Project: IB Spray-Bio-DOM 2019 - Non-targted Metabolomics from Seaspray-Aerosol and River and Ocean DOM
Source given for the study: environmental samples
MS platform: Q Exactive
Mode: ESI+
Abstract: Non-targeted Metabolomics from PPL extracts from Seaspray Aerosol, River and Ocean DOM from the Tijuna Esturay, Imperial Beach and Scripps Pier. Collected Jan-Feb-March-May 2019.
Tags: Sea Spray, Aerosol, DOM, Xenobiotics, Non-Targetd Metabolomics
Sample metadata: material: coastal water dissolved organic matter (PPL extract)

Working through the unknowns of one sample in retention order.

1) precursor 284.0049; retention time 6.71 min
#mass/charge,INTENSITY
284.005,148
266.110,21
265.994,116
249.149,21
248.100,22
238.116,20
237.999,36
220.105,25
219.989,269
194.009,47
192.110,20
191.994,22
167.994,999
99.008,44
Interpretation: [M+H]+ of C11H9NO4S2, probably 2-(1,3-benzothiazol-2-ylsulfanyl)butanedioic acid, O=C(O)CC(Sc1nc2ccccc2s1)C(=O)O. Class: Benzothiazoles. Confidence 0.70.
Structure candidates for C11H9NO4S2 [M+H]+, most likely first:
- 2-(1,3-benzothiazol-2-ylsulfanyl)butanedioic acid, O=C(O)CC(Sc1nc2ccccc2s1)C(=O)O: 0.70
- 2-(4-sulfanyl-1,3-benzothiazol-2-yl)butanedioic acid, O=C(O)CC(C(=O)O)c1nc2c(S)cccc2s1: 0.04
- none of these: 0.26
Peaks:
- 99.008 = C4H3O3+ (C7H7NOS2 lost)
- 167.994 = C7H6NS2+ (piece *Sc1nc2ccccc2s1)
- 194.009 = C9H8NS2+ (C2H2O4 lost)
- 219.989 = C10H6NOS2+ (CH2O2 + H2O lost)
- 265.994 = C11H8NO3S2+ (H2O lost)
- 284.005 = precursor

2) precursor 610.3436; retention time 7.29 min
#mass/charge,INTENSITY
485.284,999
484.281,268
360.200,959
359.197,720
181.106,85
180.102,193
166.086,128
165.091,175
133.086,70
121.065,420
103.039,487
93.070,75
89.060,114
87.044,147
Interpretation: Tentative composition C28H52NO13+. Confidence 0.68.
Peaks:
- 87.044 = C4H7O2+
- 89.060 = C4H9O2+
- 93.070 = C7H9+
- 103.039 = C4H7O3+
- 121.065 = C8H9O+
- 165.091 = C10H13O2+
- 166.086 = C9H12NO2+
- 180.102 = C10H14NO2+

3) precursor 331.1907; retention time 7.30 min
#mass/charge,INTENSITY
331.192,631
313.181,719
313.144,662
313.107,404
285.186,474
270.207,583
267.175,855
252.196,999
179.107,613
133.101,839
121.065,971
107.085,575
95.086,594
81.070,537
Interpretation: Composition C20H27O4+; not identified further. Confidence 0.99.
Peaks:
- 81.070 = C6H9+
- 95.086 = C7H11+
- 107.085 = C8H11+
- 121.065 = C8H9O+
- 179.107 = C11H15O2+ (C9H12O2 lost)
- 267.175 = C19H23O+ (CH2O2 + H2O lost)
- 285.186 = C19H25O2+ (CH2O2 lost)
- 313.181 = C20H25O3+ (H2O lost)
- 331.192 = precursor

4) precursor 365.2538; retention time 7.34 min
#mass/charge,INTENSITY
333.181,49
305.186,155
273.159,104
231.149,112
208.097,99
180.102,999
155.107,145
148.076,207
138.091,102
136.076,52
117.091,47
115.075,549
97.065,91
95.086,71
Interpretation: Composition C18H37O7+; not identified further. This scan alone may not settle the call. Some main peaks are unassigned, so the spectrum may be mixed.

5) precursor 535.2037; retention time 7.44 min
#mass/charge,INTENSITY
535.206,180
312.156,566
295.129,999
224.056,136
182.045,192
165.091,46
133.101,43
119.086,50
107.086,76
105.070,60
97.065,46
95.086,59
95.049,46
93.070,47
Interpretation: By mass alone: 107.086 C8H11+, 105.070 C8H9+, 95.086 C7H11+. Tentative formulas, best first: C24H31N4O10+ 0.30.

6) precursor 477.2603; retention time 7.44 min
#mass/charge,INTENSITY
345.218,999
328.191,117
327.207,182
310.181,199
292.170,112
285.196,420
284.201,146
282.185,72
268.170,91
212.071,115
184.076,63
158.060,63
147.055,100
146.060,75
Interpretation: C25H37N2O7+; most likely C25H36N2O7 as [M+H]+. No structure assigned. Confidence 0.85.
Peaks:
- 146.060 = C9H8NO+
- 147.055 = C8H7N2O+
- 158.060 = C10H8NO+
- 184.076 = C12H10NO+
- 212.071 = C13H10NO2+
- 268.170 = C18H22NO+
- 282.185 = C19H24NO+ (C6H13NO6 lost)
- 284.201 = C19H26NO+ (C6H11NO6 lost)
- 285.196 = C18H25N2O+ (C7H12O6 lost)
- 310.181 = C20H24NO2+ (C5H13NO5 lost)
- 327.207 = C20H27N2O2+ (C5H10O5 lost)
- 328.191 = C20H26NO3+ (C5H11NO4 lost)
- 345.218 = C20H29N2O3+ (C5H8O4 lost)

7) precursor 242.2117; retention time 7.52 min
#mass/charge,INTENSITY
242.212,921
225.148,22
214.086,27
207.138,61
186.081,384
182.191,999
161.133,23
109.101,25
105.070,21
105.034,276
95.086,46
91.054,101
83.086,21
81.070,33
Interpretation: C14H28NO2+; most likely C14H27NO2 as [M+H]+. No structure assigned. Class: Carboxylic acids and derivatives. Confidence 0.76.
Peaks:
- 91.054 = C7H7+ (C7H21NO2 lost)
- 95.086 = C7H11+ (C7H17NO2 lost)
- 182.191 = C12H24N+ (C2H4O2 lost)
- 242.212 = precursor

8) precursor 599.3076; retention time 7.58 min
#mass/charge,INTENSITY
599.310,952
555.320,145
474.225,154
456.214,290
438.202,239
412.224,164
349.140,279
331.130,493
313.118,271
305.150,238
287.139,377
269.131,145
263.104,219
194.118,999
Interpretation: C31H43N4O8+; most likely C31H42N4O8 as [M+H]+. No structure assigned. Confidence 0.79.
Peaks:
- 194.118 = C11H16NO2+
- 263.104 = C13H15N2O4+
- 287.139 = C16H19N2O3+
- 305.150 = C16H21N2O4+
- 313.118 = C17H17N2O4+
- 331.130 = C17H19N2O5+
- 349.140 = C17H21N2O6+
- 412.224 = C23H30N3O4+ (C8H13NO4 lost)
- 438.202 = C24H28N3O5+ (C7H15NO3 lost)
- 456.214 = C24H30N3O6+ (C7H13NO2 lost)
- 474.225 = C24H32N3O7+ (C7H11NO lost)
- 599.310 = precursor

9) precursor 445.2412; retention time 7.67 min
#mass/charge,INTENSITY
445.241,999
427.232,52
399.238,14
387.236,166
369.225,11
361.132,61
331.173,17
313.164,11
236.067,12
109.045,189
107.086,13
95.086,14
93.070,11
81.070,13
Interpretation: Composition C20H38NaO9+; not identified further. Another ion of the same compound would help confirm this.

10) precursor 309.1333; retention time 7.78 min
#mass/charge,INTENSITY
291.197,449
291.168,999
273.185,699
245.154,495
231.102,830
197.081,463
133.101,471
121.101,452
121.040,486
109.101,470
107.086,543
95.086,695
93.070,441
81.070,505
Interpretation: C16H21O6+; most likely C16H20O6 as [M+H]+. No structure assigned. Confidence 0.79.
Peaks:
- 81.070 = C6H9+
- 93.070 = C7H9+
- 95.086 = C7H11+
- 107.086 = C8H11+
- 109.101 = C8H13+
- 121.101 = C9H13+ (C7H8O6 lost)
- 197.081 = C10H13O4+ (C6H8O2 lost)
- 231.102 = C14H15O3+ (C2H6O3 lost)

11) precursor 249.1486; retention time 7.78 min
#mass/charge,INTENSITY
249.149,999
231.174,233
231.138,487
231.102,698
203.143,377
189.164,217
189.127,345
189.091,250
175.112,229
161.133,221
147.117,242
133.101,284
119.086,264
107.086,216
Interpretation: C15H21O3+; most likely C15H20O3 as [M+H]+. No structure assigned. Confidence 0.72.
Structure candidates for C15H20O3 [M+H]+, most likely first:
- Terrecyclic Acid, C=C1C(=O)CC2C3CCC(C(=O)O)C12CC3(C)C: 0.06
- parthenolide, C=C1C(=O)OC2C1CCC(C)=CCCC1(C)OC21: 0.05
- none of these: 0.89
Peaks:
- 107.086 = C8H11+ (C7H10O3 lost)
- 119.086 = C9H11+ (C6H10O3 lost)
- 147.117 = C11H15+ (C4H6O3 lost)
- 161.133 = C12H17+ (C3H4O3 lost)
- 175.112 = C12H15O+ (C3H6O2 lost)
- 189.091 = C12H13O2+ (C3H8O lost)
- 189.127 = C13H17O+ (C2H4O2 lost)
- 203.143 = C14H19O+ (CH2O2 lost)
- 231.138 = C15H19O2+ (H2O lost)
- 249.149 = precursor

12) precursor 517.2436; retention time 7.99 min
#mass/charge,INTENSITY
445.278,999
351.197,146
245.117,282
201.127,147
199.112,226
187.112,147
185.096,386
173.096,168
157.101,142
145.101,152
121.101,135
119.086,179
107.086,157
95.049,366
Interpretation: C28H37O9+; most likely C28H36O9 as [M+H]+. No structure assigned. Confidence 0.77.
Peaks:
- 95.049 = C6H7O+
- 107.086 = C8H11+
- 119.086 = C9H11+
- 121.101 = C9H13+
- 145.101 = C11H13+
- 157.101 = C12H13+
- 173.096 = C12H13O+
- 185.096 = C13H13O+
- 187.112 = C13H15O+
- 199.112 = C14H15O+
- 201.127 = C14H17O+
- 245.117 = C15H17O3+

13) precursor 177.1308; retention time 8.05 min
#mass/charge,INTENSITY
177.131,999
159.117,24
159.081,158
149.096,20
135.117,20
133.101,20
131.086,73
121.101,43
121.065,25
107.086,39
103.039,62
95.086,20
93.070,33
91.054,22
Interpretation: Not annotated.

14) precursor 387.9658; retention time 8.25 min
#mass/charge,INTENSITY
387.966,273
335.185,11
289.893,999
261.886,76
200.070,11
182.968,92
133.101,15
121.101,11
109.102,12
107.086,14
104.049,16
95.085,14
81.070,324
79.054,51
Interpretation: C13H16Br2N3O+; most likely C13H15Br2N3O as [M+H]+. No structure assigned. Confidence 0.80.
Peaks:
- 79.054 = C6H7+
- 81.070 = C6H9+
- 261.886 = C7H6Br2N+ (C6H10N2O lost)
- 289.893 = C7H6Br2N3+ (C6H10O lost)
- 387.966 = precursor

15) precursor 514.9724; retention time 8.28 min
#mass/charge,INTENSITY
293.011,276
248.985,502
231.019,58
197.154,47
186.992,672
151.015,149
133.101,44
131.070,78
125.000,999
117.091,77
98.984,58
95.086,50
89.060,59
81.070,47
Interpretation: Tentative composition C12H25Cl4O9P2+. Class: Organic phosphoric acids and derivatives. Confidence 0.62.
Structure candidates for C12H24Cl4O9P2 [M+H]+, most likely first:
- O=P(OCCCl)(OCCCl)OCCOCCOP(=O)(OCCCl)OCCCl: 0.39
- none of these: 0.61
Peaks:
- 81.070 = C6H9+
- 89.060 = C4H9O2+
- 95.086 = C7H11+
- 117.091 = C6H13O2+
- 131.070 = C6H11O3+
- 197.154 = C12H21O2+

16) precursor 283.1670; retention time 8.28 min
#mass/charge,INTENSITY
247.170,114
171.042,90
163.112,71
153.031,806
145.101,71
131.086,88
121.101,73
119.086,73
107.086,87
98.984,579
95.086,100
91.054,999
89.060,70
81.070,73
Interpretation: Likely metal adduct ion. Confidence 0.61.

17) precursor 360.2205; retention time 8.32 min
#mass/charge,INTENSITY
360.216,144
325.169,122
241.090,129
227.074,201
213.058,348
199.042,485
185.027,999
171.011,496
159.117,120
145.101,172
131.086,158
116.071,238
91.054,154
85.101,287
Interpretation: Tentative composition C18H34NO4S+. Confidence 0.79.
Peaks:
- 85.101 = C6H13+
- 91.054 = C7H7+
- 131.086 = C10H11+
- 145.101 = C11H13+
- 159.117 = C12H15+
- 171.011 = C7H7O3S+ (C11H27NO lost)
- 185.027 = C8H9O3S+ (C10H25NO lost)

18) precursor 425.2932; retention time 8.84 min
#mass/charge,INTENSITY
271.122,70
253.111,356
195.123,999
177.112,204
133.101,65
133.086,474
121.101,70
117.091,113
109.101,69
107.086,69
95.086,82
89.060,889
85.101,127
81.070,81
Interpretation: By mass alone: 121.101 C9H13+, 117.091 C6H13O2+, 109.101 C8H13+, 107.086 C8H11+, 95.086 C7H11+, 89.060 C4H9O2+, 85.101 C6H13+, 81.070 C6H9+. Tentative formulas, best first: C21H45O6S+ 0.33.

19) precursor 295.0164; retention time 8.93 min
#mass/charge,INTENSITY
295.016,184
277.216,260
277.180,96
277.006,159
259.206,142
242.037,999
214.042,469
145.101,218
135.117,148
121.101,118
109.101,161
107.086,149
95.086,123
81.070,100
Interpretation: Losses from the precursor: H2O to 277.006. By mass alone: 81.070 C6H9+. Tentative formulas, best first: C10H14Cl2N2O2P+ 0.15.

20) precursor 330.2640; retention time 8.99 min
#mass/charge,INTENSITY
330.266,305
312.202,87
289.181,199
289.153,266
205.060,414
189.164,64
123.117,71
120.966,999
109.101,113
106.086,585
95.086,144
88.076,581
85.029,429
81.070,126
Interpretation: Composition C18H36NO4+; not identified further. Confidence 0.99.
Peaks:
- 81.070 = C6H9+
- 85.029 = C4H5O2+
- 88.076 = C4H10NO+
- 95.086 = C7H11+
- 106.086 = C4H12NO2+
- 109.101 = C8H13+
- 123.117 = C9H15+
- 330.266 = precursor

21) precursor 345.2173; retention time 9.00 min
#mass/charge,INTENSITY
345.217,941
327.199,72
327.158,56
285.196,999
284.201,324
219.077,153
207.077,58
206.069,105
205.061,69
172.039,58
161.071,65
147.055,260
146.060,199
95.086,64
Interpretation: C20H29N2O3+; most likely C20H28N2O3 as [M+H]+. No structure assigned. Confidence 0.82.
Peaks:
- 95.086 = C7H11+
- 146.060 = C9H8NO+ (C11H21NO2 lost)
- 147.055 = C8H7N2O+ (C12H22O2 lost)
- 161.071 = C9H9N2O+ (C11H20O2 lost)
- 172.039 = C10H6NO2+ (C10H23NO lost)
- 205.061 = C10H9N2O3+ (C10H20 lost)
- 206.069 = C10H10N2O3+•
- 207.077 = C10H11N2O3+ (C10H18 lost)
- 219.077 = C11H11N2O3+ (C9H18 lost)
- 284.201 = C19H26NO+ (CH3NO2 lost)
- 285.196 = C18H25N2O+ (C2H4O2 lost)
- 345.217 = precursor

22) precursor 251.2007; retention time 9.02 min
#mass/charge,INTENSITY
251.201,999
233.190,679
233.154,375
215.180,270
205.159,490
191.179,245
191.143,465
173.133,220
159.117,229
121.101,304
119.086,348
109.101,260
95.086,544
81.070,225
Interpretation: C16H27O2+; most likely C16H26O2 as [M+H]+. No structure assigned. Confidence 0.84.
Peaks:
- 81.070 = C6H9+ (C10H18O2 lost)
- 95.086 = C7H11+ (C9H16O2 lost)
- 109.101 = C8H13+ (C8H14O2 lost)
- 119.086 = C9H11+ (C7H16O2 lost)
- 121.101 = C9H13+ (C7H14O2 lost)
- 173.133 = C13H17+ (C3H10O2 lost)
- 191.143 = C13H19O+ (C3H8O lost)
- 191.179 = C14H23+ (C2H4O2 lost)
- 205.159 = C14H21O+ (C2H6O lost)
- 215.180 = C16H23+ (2 H2O lost)
- 233.190 = C16H25O+ (H2O lost)
- 251.201 = precursor

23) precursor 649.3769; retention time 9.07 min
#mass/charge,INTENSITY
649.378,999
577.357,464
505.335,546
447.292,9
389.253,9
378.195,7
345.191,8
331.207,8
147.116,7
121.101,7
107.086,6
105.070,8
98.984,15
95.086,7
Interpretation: Tentative composition C30H58NaO13+. Confidence 0.56.
Peaks:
- 505.335 = C24H50NaO9+ (C6H8O4 lost)
- 577.357 = C27H54NaO11+ (C3H4O2 lost)
- 649.378 = precursor

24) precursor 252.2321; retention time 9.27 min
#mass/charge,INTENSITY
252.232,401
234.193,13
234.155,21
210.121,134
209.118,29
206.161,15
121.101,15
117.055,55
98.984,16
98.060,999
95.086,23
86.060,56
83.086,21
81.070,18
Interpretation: C16H30NO+; most likely C16H29NO as [M+H]+. No structure assigned. Confidence 0.75.
Peaks:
- 86.060 = C4H8NO+ (C12H22 lost)
- 98.060 = C5H8NO+ (C11H22 lost)
- 252.232 = precursor

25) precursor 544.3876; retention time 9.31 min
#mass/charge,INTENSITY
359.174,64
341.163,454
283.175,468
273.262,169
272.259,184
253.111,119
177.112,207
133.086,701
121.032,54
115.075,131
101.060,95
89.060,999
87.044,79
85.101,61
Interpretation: By mass alone: 115.075 C6H11O2+, 101.060 C5H9O2+, 89.060 C4H9O2+, 87.044 C4H7O2+, 85.101 C6H13+.

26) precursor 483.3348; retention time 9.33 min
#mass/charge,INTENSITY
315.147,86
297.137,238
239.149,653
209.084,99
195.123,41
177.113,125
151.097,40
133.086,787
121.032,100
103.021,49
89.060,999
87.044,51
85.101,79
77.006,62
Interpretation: Tentative composition C24H51O7S+. Confidence 0.53.
Peaks:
- 77.006 = C2H5OS+
- 85.101 = C6H13+
- 87.044 = C4H7O2+
- 103.021 = C4H7OS+
- 121.032 = C4H9O2S+
- 151.097 = C6H15O4+
- 195.123 = C8H19O5+
- 209.084 = C8H17O4S+
- 239.149 = C10H23O6+
- 297.137 = C12H25O6S+ (C12H26O lost)
- 315.147 = C12H27O7S+ (C12H24 lost)

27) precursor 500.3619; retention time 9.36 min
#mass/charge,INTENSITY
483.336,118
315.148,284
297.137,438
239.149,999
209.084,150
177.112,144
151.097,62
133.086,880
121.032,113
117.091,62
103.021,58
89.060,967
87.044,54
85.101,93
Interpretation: Losses from the precursor: NH3 to 483.336. By mass alone: 151.097 C6H15O4+, 117.091 C6H13O2+, 89.060 C4H9O2+, 87.044 C4H7O2+, 85.101 C6H13+.

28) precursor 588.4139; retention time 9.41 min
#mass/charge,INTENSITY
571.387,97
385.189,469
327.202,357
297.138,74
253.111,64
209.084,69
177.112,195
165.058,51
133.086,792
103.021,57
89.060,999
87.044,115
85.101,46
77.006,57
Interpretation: Tentative composition C28H62NO9S+. Confidence 0.64.
Peaks:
- 77.006 = C2H5OS+
- 85.101 = C6H13+
- 87.044 = C4H7O2+
- 89.060 = C4H9O2+
- 103.021 = C4H7OS+
- 165.058 = C6H13O3S+
- 177.112 = C8H17O4+
- 209.084 = C8H17O4S+
- 253.111 = C10H21O5S+
- 327.202 = C14H31O8+
- 571.387 = C28H59O9S+ (NH3 lost)

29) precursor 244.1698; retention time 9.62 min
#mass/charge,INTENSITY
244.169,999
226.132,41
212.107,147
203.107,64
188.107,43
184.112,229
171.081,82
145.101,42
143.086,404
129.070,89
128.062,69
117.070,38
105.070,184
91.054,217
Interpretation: Tentatively Isobutylphendienamide, CC(C)CNC(=O)C=CC=CCc1ccccc1 (C16H21NO, [M+H]+). Confidence 0.63.
Structure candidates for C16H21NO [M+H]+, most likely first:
- Isobutylphendienamide, CC(C)CNC(=O)C=CC=CCc1ccccc1: 0.63
- none of these: 0.37
Peaks:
- 91.054 = C7H7+ (C9H15NO lost)
- 105.070 = C8H9+ (C8H13NO lost)
- 117.070 = C9H9+ (C7H13NO lost)
- 128.062 = C10H8+•
- 129.070 = C10H9+ (C6H13NO lost)
- 143.086 = C11H11+ (C5H11NO lost)
- 145.101 = C11H13+ (C5H9NO lost)
- 171.081 = C12H11O+ (C4H11N lost)
- 184.112 = C13H14N+ (C3H8O lost)
- 188.107 = C12H14NO+ (C4H8 lost)
- 244.169 = precursor
